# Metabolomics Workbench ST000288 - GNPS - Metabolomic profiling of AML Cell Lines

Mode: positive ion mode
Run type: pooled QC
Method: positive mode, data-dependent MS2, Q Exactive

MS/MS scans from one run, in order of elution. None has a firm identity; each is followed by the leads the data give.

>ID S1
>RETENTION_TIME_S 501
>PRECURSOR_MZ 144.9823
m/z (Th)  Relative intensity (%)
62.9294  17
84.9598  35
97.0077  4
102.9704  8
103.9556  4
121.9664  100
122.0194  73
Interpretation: Reads as inorganic or metal-containing ion. Confidence 0.80.

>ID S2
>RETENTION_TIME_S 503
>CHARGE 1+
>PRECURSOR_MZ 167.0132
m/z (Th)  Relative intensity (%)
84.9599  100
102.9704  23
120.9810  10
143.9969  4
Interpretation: Reads as inorganic or metal-containing ion. Confidence 0.80.

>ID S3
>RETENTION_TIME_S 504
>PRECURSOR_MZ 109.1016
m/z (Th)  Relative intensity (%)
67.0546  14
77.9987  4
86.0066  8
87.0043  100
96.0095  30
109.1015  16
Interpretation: Composition C8H13+; not identified further. A better scan would help confirm this. Much of the strong signal is not assigned to this ion.

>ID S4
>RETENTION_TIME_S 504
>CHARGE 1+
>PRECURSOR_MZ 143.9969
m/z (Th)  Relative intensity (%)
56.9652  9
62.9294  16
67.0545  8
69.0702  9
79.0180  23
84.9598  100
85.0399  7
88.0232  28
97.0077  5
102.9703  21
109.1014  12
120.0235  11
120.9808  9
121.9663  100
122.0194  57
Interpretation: Reads as inorganic or metal-containing ion. Confidence 0.80.

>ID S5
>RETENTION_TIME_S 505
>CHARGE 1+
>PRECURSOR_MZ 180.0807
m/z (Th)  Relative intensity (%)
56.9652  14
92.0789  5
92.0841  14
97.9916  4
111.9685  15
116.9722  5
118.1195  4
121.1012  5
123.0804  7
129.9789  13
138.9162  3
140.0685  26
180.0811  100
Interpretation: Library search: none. Formula: undetermined.

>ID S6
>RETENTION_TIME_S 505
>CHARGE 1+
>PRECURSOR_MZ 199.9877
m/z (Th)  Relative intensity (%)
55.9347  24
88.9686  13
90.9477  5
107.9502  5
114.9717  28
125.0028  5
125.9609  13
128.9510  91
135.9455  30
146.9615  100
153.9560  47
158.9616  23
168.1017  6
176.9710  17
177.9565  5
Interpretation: Reads as inorganic or metal-containing ion. Confidence 0.80.

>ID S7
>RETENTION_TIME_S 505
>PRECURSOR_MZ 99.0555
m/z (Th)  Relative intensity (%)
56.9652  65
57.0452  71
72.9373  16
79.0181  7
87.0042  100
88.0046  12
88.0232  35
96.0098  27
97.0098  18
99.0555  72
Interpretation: Ion formula probably C4H7N2O+. The call may need more than this one scan.

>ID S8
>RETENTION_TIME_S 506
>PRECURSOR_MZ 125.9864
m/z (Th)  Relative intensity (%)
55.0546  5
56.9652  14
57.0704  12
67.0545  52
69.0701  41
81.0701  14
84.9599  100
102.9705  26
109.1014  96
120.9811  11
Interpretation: Likely calcium adduct ion: CaC3H4NO2+. Confidence 0.79.
